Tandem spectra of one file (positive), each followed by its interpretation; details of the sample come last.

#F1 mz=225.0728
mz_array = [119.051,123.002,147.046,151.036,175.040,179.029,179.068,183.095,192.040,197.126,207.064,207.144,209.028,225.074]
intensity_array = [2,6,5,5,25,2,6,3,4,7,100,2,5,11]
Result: Likely Sinapic acid, COc1cc(C=CC(=O)O)cc(OC)c1O (C11H12O5, [M+H]+). A better scan would help confirm this. Observed at 789 s.
Structure candidates for C11H12O5 [M+H]+, most likely first: Sinapic acid, COc1cc(C=CC(=O)O)cc(OC)c1O: 0.84; other: 0.16
Peak formulas, by exact mass: m/z 147.046 C9H7O2+ coumaroyl acylium; m/z 175.040 C10H7O3+; m/z 179.068 C10H11O3+; m/z 207.064 C11H11O4+; m/z 225.074 precursor

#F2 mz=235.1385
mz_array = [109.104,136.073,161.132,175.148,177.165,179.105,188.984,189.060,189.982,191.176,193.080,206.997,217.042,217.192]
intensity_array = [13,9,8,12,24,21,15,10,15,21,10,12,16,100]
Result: Tentative composition C11H20N2NaO2+. This ion alone may not settle the call. Observed at 791 s.

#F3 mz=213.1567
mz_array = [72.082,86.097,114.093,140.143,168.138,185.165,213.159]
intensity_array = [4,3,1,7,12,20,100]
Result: Likely formula C11H20N2O2 ([M+H]+, ion C11H21N2O2+). Likely class: Carboxylic acids and derivatives. Observed at 792 s.
Peak formulas, by exact mass: m/z 72.082 C4H10N+; m/z 86.097 C5H12N+; m/z 140.143 C9H18N+; m/z 168.138 C10H18NO+; m/z 185.165 C10H21N2O+; m/z 213.159 precursor

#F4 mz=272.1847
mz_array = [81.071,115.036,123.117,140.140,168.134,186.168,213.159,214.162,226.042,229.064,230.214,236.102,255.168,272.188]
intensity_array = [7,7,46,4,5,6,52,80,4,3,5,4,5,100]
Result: Composition C14H26NO4+; not identified further. A better scan would help confirm this. Observed at 794 s.

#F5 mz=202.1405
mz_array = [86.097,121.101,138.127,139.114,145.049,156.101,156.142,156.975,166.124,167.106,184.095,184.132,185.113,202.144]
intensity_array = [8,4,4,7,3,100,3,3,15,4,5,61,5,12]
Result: Losses from the precursor: H2O to 184.132. Low-mass fragments fit 86.097 C5H12N+. Formula: undetermined. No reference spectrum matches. Observed at 796 s.

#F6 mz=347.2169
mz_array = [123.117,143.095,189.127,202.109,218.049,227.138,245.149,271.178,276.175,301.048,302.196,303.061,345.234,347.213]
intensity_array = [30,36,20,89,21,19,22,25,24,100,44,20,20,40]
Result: Losses from the precursor: CH3NO to 302.196. Formula: undetermined. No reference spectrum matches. Observed at 803 s.

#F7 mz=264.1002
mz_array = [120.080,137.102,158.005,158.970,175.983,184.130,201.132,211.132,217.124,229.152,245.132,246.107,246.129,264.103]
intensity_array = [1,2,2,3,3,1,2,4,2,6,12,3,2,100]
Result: Formula: undetermined. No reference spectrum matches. Observed at 805 s.

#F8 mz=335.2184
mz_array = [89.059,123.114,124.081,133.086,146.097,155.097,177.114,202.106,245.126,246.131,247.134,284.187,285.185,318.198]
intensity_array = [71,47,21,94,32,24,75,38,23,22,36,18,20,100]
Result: Tentative composition C18H32NaO4+. This ion alone may not settle the call. Observed at 807 s.

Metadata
Organism or sample type: Aspergillus sydowii
Mass spectrometer: TripleTOF 5600
Study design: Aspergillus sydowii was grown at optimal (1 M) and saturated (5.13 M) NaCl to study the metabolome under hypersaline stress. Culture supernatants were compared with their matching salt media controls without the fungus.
Material: culture supernatant
Strain: EXF-12860
Method: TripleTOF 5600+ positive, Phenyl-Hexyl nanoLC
Treatment: 1 M NaCl (optimal)
Time: 4 days
Title: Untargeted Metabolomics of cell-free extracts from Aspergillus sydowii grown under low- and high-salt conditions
